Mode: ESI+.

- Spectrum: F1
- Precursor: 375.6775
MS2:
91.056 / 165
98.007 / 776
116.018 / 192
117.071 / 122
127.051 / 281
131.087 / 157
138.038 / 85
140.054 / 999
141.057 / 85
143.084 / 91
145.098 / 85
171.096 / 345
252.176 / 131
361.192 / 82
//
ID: Low-mass fragments fit 131.087 C10H11+, 117.071 C9H9+. No formula scored well. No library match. tR 309 s.

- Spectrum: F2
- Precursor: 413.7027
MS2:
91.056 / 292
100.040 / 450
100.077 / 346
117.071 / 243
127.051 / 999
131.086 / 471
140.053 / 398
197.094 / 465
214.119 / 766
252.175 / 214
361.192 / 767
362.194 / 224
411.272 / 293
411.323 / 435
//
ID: Low-mass fragments fit 100.040 C4H6NO2+, 91.056 C7H7+. No formula scored well. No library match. tR 299 s.

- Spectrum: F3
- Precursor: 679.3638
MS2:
127.051 / 53 [C5H7N2O2+]
171.096 / 61 [C8H15N2S+]
197.094 / 87 [C9H13N2O3+]
214.120 / 166 [C9H16N3O3+]
361.192 / 172
362.197 / 55
378.218 / 48
447.278 / 48
448.260 / 999
449.263 / 306
465.287 / 619
466.290 / 183
509.276 / 660
510.279 / 214
//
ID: Tentatively CC(C)c1nc(CN(C)C(=O)NC(CCN2CCOCC2)C(=O)NC(CCC(Cc2ccccc2)NC(=O)O)Cc2ccccc2)cs1 or a related isomer (C36H50N6O5S, [M+H]+). tR 314 s.
Candidates for C36H50N6O5S [M+H]+, with the chance of each: CC(C)c1nc(CN(C)C(=O)NC(CCN2CCOCC2)C(=O)NC(CCC(Cc2ccccc2)NC(=O)O)Cc2ccccc2)cs1 0.39; not listed 0.61

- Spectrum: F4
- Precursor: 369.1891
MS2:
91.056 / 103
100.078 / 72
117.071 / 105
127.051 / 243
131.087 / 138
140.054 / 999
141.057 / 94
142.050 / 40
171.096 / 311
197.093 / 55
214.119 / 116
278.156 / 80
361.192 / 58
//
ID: Low-mass fragments fit 131.087 C10H11+, 100.078 C5H10NO+, 91.056 C7H7+. No formula scored well. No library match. tR 305 s.

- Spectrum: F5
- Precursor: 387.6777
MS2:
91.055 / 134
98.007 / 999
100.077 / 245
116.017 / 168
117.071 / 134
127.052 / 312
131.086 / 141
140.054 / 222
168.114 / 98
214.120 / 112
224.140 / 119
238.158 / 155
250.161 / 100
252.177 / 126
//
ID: Low-mass fragments fit 117.071 C9H9+, 91.055 C7H7+. No formula scored well. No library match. tR 287 s.

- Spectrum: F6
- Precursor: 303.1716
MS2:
123.045 / 70 [C7H7O2+ loss of C10H16N2O]
124.077 / 102 [C7H10NO+ loss of C10H13NO2]
166.087 / 121 [C9H12NO2+ loss of C8H11NO]
214.111 / 60
215.119 / 181 [C13H15N2O+ loss of C4H8O2]
215.154 / 71 [C14H19N2+ loss of C3H4O3]
226.124 / 91 [C15H16NO+ loss of C2H7NO2]
227.120 / 56 [C14H15N2O+ loss of C3H8O2]
228.126 / 130
229.134 / 109 [C14H17N2O+ loss of C3H6O2]
230.142 / 88
243.150 / 999 [C15H19N2O+ loss of C2H4O2]
244.153 / 166
303.170 / 188 [C17H23N2O3+ (precursor)]
//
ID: Tentatively CCC1=C(C)C(=O)NC1=Cc1[nH]c(C)c(CCC(=O)O)c1C or a related isomer (C17H22N2O3, [M+H]+). Likely class: Tetrapyrroles and derivatives. tR 291 s.
Candidates for C17H22N2O3 [M+H]+, with the chance of each: CCC1=C(C)C(=O)NC1=Cc1[nH]c(C)c(CCC(=O)O)c1C 0.20; CCC1=C(CC)C(=Cc2[nH]cc(CCC(=O)O)c2C)NC1=O 0.04; CCC1=C(C)C(=O)NC1=Cc1cc(C)c(CCCC(=O)O)[nH]1 0.03; not listed 0.73

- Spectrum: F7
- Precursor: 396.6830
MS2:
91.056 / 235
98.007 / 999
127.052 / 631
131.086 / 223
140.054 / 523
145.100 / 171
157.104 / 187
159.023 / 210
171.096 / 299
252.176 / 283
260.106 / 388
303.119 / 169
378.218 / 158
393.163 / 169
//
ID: Low-mass fragments fit 91.056 C7H7+. No formula scored well. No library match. tR 318 s.

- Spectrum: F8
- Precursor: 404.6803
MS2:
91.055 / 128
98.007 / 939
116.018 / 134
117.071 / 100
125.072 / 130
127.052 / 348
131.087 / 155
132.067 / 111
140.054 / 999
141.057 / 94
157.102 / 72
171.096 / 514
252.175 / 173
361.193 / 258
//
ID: Low-mass fragments fit 131.087 C10H11+, 117.071 C9H9+, 91.055 C7H7+. No formula scored well. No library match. tR 310 s.

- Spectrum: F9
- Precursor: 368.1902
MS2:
91.056 / 267 [C7H7+]
98.007 / 999 [C4H4NS+]
116.018 / 151 [C4H6NOS+]
117.071 / 408 [C9H9+]
127.053 / 290
129.074 / 143 [C7H13S+]
131.087 / 434 [C10H11+]
132.013 / 504 [C4H6NO2S+]
140.054 / 928 [C7H10NS+]
145.099 / 190
252.176 / 335 [C18H22N+ loss of CH8O4S]
308.165 / 287
322.187 / 170 [C18H28NO2S+ loss of CH2O2]
368.190 / 266 [C19H30NO4S+ (precursor)]
//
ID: Ion formula probably C19H30NO4S+. tR 296 s.

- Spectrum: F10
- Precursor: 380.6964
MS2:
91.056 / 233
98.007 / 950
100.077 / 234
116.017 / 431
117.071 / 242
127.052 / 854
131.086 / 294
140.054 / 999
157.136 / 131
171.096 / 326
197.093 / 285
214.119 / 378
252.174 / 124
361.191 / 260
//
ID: Low-mass fragments fit 157.136 C8H17N2O+, 117.071 C9H9+. No formula scored well. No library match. tR 294 s.

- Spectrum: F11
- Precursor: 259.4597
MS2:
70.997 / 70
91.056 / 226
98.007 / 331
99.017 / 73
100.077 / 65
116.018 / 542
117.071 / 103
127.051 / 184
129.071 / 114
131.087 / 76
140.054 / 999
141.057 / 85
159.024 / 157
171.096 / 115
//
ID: No formula scored well. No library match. tR 314 s.

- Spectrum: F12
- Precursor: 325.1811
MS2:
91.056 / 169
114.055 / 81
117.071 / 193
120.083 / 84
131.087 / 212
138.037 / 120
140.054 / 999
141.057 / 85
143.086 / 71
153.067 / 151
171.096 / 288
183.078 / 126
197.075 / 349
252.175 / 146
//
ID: Low-mass fragments fit 131.087 C10H11+, 91.056 C7H7+. No formula scored well. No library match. tR 288 s.

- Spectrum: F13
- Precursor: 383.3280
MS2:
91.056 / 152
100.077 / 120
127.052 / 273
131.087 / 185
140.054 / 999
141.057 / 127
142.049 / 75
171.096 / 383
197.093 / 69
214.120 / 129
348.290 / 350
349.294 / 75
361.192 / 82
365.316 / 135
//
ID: Ion formula probably C22H43N2O3+. Some main peaks are unassigned, so the spectrum may be mixed. tR 293 s.

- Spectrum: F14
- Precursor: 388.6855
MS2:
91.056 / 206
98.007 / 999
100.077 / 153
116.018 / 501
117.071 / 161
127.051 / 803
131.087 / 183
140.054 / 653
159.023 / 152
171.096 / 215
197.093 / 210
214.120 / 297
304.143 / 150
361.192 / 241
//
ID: Low-mass fragments fit 131.087 C10H11+, 117.071 C9H9+. No formula scored well. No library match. tR 312 s.

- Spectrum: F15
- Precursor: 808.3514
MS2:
98.007 / 75 [C4H4NS+]
171.096 / 174 [C8H15N2S+]
361.192 / 68
480.250 / 113
523.256 / 175
577.249 / 338
578.252 / 139
594.274 / 648
595.278 / 251
596.277 / 67
638.264 / 999
639.267 / 401
640.266 / 119
808.351 / 77 [C40H54N7O7S2+ (precursor)]
//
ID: C40H54N7O7S2+; most likely C40H53N7O7S2 as [M+H]+. No structure assigned. tR 311 s.
Candidates for C40H53N7O7S2 [M+H]+, with the chance of each: CC(C)c1nc(CN(C)C(=O)NC(C(=O)NC(CCC(Cc2ccccc2)NC(=O)OCc2cncs2)Cc2ccccc2)C(O)C[N+]2([O-])CCOCC2)cs1 (in silico) 0.16; not listed 0.84

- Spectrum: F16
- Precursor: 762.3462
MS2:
98.007 / 144 [C4H4NS+]
100.077 / 63 [C5H10NO+]
446.245 / 86
448.260 / 119
463.271 / 60
491.265 / 119
545.258 / 160
546.262 / 69
562.285 / 110
580.296 / 50
606.274 / 999
607.277 / 410
608.276 / 107
762.346 / 152 [C39H52N7O5S2+ (precursor)]
//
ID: C39H52N7O5S2+; most likely C39H51N7O5S2 as [M+H]+. No structure assigned. Likely class: Carboxylic acids and derivatives. tR 304 s.
Candidates for C39H51N7O5S2 [M+H]+, with the chance of each: CC(C)c1nc(CNC(=O)NC(CCN2CCOCC2)C(=O)NC(CCC(Cc2ccccc2)NC(=O)OCc2cncs2)Cc2ccccc2)cs1 (in silico) 0.12; CCc1nc(CN(C)C(=O)NC(CCN2CCOCC2)C(=O)NC(CCC(Cc2ccccc2)NC(=O)OCc2cncs2)Cc2ccccc2)cs1 (in silico) 0.07; not listed 0.81

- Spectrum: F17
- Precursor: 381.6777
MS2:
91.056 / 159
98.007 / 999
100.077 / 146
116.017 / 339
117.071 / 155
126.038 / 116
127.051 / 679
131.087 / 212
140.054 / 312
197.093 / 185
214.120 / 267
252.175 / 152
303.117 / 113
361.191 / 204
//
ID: Low-mass fragments fit 131.087 C10H11+, 91.056 C7H7+. No formula scored well. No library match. tR 304 s.

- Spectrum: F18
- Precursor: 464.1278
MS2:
143.007 / 46 [C7H5ClF+]
342.034 / 113
360.044 / 999 [C18H12ClFNO4+ loss of C5H12O2]
361.047 / 211
362.042 / 309
363.046 / 50
378.055 / 586 [C18H14ClFNO5+ loss of C5H10O]
379.058 / 125
380.053 / 165 [C21H12ClFNO3+ loss of C2H12O3]
446.117 / 615 [C23H22ClFNO5+ loss of H2O]
447.121 / 152
448.115 / 186
464.128 / 498 [C23H24ClFNO6+ (precursor)]
//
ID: Tentatively COc1cc2c(cc1C(O)c1cccc(Cl)c1F)c(=O)c(C(=O)O)cn2C(CO)C(C)C or a related isomer (C23H23ClFNO6, [M+H]+). tR 320 s.
Candidates for C23H23ClFNO6 [M+H]+, with the chance of each: COc1cc2c(cc1C(O)c1cccc(Cl)c1F)c(=O)c(C(=O)O)cn2C(CO)C(C)C 0.30; COc1cc2c(cc1Cc1ccc(O)c(Cl)c1F)c(=O)c(C(=O)O)cn2C(CO)C(C)C 0.22; COc1cc2c(cc1Cc1cccc(Cl)c1F)c(O)c(C(=O)O)c(=O)n2C(CO)C(C)C 0.04; not listed 0.44

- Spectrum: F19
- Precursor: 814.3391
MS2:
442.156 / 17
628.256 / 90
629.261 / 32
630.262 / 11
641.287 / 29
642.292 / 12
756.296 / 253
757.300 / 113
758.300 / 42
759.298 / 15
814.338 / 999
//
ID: Tentatively CN(Cc1csc(C(C)(C)O)n1)C(=O)NC(CCN1CCOCC1)C(=O)NC(CCC(Cc1ccccc1)NC(=O)OCc1cncs1)Cc1ccccc1 (C40H53N7O6S2, [M+Na]+). tR 286 s.
Candidates for C40H53N7O6S2 [M+Na]+, with the chance of each: CN(Cc1csc(C(C)(C)O)n1)C(=O)NC(CCN1CCOCC1)C(=O)NC(CCC(Cc1ccccc1)NC(=O)OCc1cncs1)Cc1ccccc1 0.70; not listed 0.30

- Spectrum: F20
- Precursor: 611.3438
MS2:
108.082 / 59 [C7H10N+]
150.093 / 343 [C9H12NO+]
166.087 / 68 [C9H12NO2+]
168.103 / 999 [C9H14NO2+]
169.107 / 112
180.103 / 49 [C10H14NO2+]
233.166 / 47 [C14H21N2O+]
275.176 / 423 [C16H23N2O2+]
276.179 / 82
293.187 / 761
294.190 / 151
319.167 / 43 [C17H23N2O4+]
//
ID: Ion formula probably C33H47N4O7+. tR 288 s.

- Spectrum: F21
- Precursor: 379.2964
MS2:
147.082 / 386 [C10H11O+]
151.077 / 233 [C9H11O2+]
161.097 / 220 [C11H13O+]
163.076 / 449 [C10H11O2+]
175.077 / 384 [C11H11O2+]
175.113 / 234 [C12H15O+]
203.107 / 184 [C13H15O2+ loss of C9H24N2O]
227.180 / 189
245.191 / 423 [C17H25O+ loss of C5H14N2O2]
255.176 / 212
273.186 / 391
344.259 / 999 [C22H34NO2+ loss of H2O + NH3]
361.285 / 824 [C22H37N2O2+ loss of H2O]
362.289 / 215
//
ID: Ion formula probably C22H39N2O3+. tR 288 s.

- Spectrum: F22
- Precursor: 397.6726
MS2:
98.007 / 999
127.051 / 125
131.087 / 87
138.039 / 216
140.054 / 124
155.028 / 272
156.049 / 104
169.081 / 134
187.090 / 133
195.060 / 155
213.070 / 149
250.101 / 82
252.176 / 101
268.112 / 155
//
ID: Low-mass fragments fit 131.087 C10H11+. No formula scored well. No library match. tR 301 s.

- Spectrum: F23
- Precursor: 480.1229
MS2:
150.093 / 96
184.076 / 140
214.053 / 73
360.045 / 999
361.048 / 179
362.042 / 354
378.057 / 699
379.059 / 175
380.051 / 260 [C21H12ClFNO3+ loss of C2H12O4]
462.111 / 817 [C23H22ClFNO6+ loss of H2O]
463.114 / 184
464.111 / 301
477.251 / 66
480.123 / 571 [C23H24ClFNO7+ (precursor)]
//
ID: C23H24ClFNO7+; most likely C23H23ClFNO7 as [M+H]+. No structure assigned. tR 291 s.
Candidates for C23H23ClFNO7 [M+H]+, with the chance of each: COc1cc2c(cc1Cc1ccc(O)c(Cl)c1F)c(=O)c(C(=O)O)cn2C(CO)C(C)CO (in silico) 0.14; COc1cc2c(cc1C(O)c1cccc(Cl)c1F)c(=O)c(C(=O)O)cn2C(CO)C(C)CO 0.09; COc1cc2c(cc1Cc1ccc(O)c(Cl)c1F)c(=O)c(C(=O)O)cn2C(CO)C(C)(C)O (in silico) 0.04; not listed 0.73

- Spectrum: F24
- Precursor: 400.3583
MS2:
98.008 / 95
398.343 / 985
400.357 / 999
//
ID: Ion formula probably C27H46NO+. A better scan would help confirm this. tR 298 s.

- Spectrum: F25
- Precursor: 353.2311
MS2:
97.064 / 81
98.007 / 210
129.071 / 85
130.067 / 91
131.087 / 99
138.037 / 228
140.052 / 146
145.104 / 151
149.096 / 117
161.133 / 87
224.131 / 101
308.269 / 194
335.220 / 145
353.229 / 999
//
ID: Losses from the precursor: H2O to 335.220. Low-mass fragments fit 131.087 C10H11+, 129.071 C10H9+. No formula scored well. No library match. tR 303 s.

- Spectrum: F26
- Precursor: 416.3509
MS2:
107.087 / 32 [C8H11+]
135.118 / 37 [C10H15+]
145.102 / 41 [C11H13+]
147.118 / 37 [C11H15+]
159.118 / 45 [C12H15+]
161.134 / 209 [C12H17+]
230.122 / 41
251.120 / 48
255.210 / 113 [C19H27+ loss of C8H19NO2]
273.221 / 154 [C19H29O+ loss of C8H17NO]
274.225 / 32
398.343 / 139 [C27H44NO+ loss of H2O]
399.344 / 55
416.353 / 999 [C27H46NO2+ (precursor)]
//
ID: [M+H]+ of C27H45NO2; probably Tomatidine, CC1CCC2(NC1)OC1CC3C4CCC5CC(O)CCC5(C)C4CCC3(C)C1C2C or a near isomer. tR 303 s.
Candidates for C27H45NO2 [M+H]+, with the chance of each: Tomatidine, CC1CCC2(NC1)OC1CC3C4CCC5CC(O)CCC5(C)C4CCC3(C)C1C2C 0.48; CC1=C(CCC(C)CN)OC2CC3C4CCC5CC(O)CCC5(C)C4CCC3(C)C12 0.13; COC1CCC2C(CCC3C2CCC2(C)C3CC3OC4(CCC(C)CN4)C(C)C32)C1 0.06; CC1CCC2(NC1)OC1CC3C4CCC5CCCCC5(C)C4CCC3(C)C1(O)C2C (in silico) 0.03; not listed 0.30

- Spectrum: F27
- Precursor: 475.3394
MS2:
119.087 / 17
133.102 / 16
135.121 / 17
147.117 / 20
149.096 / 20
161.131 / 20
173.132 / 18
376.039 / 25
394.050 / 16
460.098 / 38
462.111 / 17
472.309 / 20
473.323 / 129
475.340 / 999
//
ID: Ion formula probably C27H48NaO5+. Another ion of the same compound would help confirm this. tR 321 s.

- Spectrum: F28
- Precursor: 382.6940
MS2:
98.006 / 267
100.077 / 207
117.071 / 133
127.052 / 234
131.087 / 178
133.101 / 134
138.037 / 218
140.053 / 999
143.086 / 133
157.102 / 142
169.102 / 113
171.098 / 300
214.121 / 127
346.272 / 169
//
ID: Low-mass fragments fit 131.087 C10H11+, 117.071 C9H9+. No formula scored well. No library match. tR 300 s.

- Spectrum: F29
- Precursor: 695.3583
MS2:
180.102 / 72 [C10H14NO2+]
197.092 / 82
214.118 / 144
361.193 / 177
378.216 / 83
448.260 / 999
449.263 / 260
465.287 / 771
466.289 / 278
509.276 / 891
510.279 / 326
606.278 / 59 [C32H40N5O5S+ loss of C4H11NO]
651.369 / 74 [C35H51N6O4S+ loss of CO2]
695.356 / 109 [C36H51N6O6S+ (precursor)]
//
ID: C36H51N6O6S+; most likely C36H50N6O6S as [M+H]+. No structure assigned. tR 285 s.
Candidates for C36H50N6O6S [M+H]+, with the chance of each: CN(Cc1csc(C(C)(C)O)n1)C(=O)NC(CCN1CCOCC1)C(=O)NC(CCC(Cc1ccccc1)NC(=O)O)Cc1ccccc1 (in silico) 0.14; COCCN(C)C(=O)NC(CCN1CCOCC1)C(=O)NC(CCC(Cc1ccccc1)NC(=O)OCc1cncs1)Cc1ccccc1 0.04; not listed 0.82

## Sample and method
Organism: Homo sapiens
Acquired on: maXis
Preparation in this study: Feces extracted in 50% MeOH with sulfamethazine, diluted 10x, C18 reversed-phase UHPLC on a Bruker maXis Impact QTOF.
Material: feces
Clinical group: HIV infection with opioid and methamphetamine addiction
Treatment: with buffer
Method: C18 RP-UHPLC, Bruker maXis Impact
Extract: 50% methanol
Study: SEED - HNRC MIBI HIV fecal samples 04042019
Keywords: CMI, SEED, HIV, fecal, Human
